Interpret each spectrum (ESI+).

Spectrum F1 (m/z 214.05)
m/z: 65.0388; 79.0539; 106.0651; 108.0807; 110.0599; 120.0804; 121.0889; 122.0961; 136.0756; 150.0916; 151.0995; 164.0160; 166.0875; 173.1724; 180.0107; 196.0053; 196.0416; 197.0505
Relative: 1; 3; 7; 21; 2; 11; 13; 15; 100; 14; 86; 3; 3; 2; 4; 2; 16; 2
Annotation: Small ions: 136.0756 C8H10NO+. tR 4.4 min.

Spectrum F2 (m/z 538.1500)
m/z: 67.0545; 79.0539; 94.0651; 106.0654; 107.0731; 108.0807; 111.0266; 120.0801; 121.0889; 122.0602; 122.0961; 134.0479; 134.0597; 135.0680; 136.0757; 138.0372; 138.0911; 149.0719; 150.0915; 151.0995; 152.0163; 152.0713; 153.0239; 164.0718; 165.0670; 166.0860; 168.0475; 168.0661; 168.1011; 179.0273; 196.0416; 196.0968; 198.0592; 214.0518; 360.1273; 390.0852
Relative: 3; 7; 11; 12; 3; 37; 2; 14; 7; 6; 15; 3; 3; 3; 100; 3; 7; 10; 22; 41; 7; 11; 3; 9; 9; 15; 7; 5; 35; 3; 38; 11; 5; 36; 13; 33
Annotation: Small ions: 150.0915 C9H12NO+, 136.0757 C8H10NO+, 122.0961 C8H12N+, 108.0807 C7H10N+, 106.0654 C7H8N+. tR 4.4 min.

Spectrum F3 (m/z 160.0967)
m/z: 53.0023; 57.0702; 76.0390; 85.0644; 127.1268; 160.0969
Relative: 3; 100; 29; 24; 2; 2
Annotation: Small ions: 85.0644 C5H9O+, 76.0390 C2H6NO2+, 57.0702 C4H9+. tR 4.5 min.

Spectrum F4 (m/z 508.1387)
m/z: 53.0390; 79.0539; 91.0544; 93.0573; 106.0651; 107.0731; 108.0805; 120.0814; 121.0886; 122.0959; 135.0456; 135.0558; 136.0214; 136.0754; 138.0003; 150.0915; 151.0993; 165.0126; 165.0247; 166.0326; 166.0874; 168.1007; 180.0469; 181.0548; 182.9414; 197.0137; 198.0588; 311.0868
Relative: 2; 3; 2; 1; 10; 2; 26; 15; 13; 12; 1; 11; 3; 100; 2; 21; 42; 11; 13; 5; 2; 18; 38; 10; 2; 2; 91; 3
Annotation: Small ions: 150.0915 C9H12NO+, 136.0754 C8H10NO+, 108.0805 C7H10N+, 106.0651 C7H8N+. tR 4.6 min.

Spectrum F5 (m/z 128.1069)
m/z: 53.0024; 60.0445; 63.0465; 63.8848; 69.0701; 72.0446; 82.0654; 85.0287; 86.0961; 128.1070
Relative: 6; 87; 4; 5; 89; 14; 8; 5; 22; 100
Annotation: Small ions: 86.0961 C5H12N+, 82.0654 C5H8N+, 72.0446 C3H6NO+, 69.0701 C5H9+, 60.0445 C2H6NO+. tR 4.8 min.

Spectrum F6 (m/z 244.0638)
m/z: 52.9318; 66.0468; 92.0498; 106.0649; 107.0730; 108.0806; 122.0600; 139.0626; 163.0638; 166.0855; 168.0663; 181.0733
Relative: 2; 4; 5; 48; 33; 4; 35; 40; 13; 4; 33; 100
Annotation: Small ions: 122.0600 C7H8NO+, 106.0649 C7H8N+. tR 4.8 min.

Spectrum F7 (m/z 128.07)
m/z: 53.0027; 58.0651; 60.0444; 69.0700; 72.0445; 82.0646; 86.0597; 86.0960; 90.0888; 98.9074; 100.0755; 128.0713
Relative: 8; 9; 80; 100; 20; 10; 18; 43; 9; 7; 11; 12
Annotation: Small ions: 100.0755 C5H10NO+, 86.0597 C4H8NO+, 72.0445 C3H6NO+, 69.0700 C5H9+, 60.0444 C2H6NO+. tR 5.2 min.

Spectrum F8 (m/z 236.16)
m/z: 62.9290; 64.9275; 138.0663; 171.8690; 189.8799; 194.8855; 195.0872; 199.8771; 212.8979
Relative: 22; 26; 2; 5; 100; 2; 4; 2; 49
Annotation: Reads as inorganic or metal-containing ion. tR 5.2 min.

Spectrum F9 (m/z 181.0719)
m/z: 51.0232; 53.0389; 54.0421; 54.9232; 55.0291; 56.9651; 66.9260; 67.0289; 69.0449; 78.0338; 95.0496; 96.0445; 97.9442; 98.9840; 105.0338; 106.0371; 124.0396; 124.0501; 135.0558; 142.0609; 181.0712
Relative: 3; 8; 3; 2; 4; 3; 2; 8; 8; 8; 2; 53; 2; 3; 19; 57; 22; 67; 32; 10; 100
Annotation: Small ions: 124.0396 C6H6NO2+, 96.0445 C5H6NO+, 78.0338 C5H4N+, 69.0449 C3H5N2+, 67.0289 C3H3N2+. tR 5.7 min.

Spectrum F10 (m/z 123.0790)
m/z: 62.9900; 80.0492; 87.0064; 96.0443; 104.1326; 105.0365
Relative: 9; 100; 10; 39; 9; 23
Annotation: Small ions: 80.0492 C5H6N+. tR 6.2 min.

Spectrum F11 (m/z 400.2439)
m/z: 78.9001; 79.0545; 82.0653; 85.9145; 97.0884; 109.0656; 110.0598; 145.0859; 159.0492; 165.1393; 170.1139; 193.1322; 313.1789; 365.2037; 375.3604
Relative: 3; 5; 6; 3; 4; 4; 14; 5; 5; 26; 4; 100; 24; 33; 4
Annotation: Small ions: 145.0859 C7H13O3+, 110.0598 C6H8NO+, 82.0653 C5H8N+. tR 8.1 min.

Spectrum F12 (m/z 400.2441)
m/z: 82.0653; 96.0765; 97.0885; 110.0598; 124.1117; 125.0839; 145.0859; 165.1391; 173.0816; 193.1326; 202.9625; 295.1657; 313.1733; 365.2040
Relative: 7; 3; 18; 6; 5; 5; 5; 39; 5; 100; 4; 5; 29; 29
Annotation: Small ions: 165.1391 C10H17N2+, 145.0859 C7H13O3+, 110.0598 C6H8NO+, 82.0653 C5H8N+. tR 8.5 min.

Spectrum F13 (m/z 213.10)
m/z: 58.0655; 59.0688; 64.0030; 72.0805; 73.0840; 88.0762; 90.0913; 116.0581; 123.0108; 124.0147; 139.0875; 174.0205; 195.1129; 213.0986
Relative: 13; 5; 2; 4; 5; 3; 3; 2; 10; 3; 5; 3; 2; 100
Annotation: Small ions: 90.0913 C4H12NO+, 88.0762 C4H10NO+, 72.0805 C4H10N+, 58.0655 C3H8N+. tR 9.0 min.

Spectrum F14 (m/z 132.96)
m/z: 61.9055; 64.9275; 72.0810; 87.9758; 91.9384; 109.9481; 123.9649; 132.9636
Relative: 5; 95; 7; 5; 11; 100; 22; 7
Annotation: Reads as inorganic or metal-containing ion. tR 9.1 min.

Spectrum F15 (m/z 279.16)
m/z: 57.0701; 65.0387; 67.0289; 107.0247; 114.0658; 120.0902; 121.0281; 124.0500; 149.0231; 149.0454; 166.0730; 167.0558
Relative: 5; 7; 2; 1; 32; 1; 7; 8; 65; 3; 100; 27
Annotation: Small ions: 149.0231 C8H5O3+, 121.0281 C7H5O2+, 114.0658 C4H8N3O+, 65.0387 C5H5+, 57.0701 C4H9+. tR 9.1 min.

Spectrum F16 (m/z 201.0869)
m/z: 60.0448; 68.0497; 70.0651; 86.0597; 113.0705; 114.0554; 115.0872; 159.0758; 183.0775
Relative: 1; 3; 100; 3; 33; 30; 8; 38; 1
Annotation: Small ions: 114.0554 C5H8NO2+, 113.0705 C5H9N2O+, 70.0651 C4H8N+. tR 9.8 min.

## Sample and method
Organism or sample type: Homo sapiens
MS platform: Q Exactive
Study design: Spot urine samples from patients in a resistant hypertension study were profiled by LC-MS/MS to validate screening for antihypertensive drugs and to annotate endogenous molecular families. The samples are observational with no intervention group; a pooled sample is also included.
Sample: smoking: ExSmoker; material: urine; extract: chloroform/methanol/water (1:3:1); clinical group: resistant hypertension patients; method: pHILIC, Q Exactive, positive mode MS/MS
Title: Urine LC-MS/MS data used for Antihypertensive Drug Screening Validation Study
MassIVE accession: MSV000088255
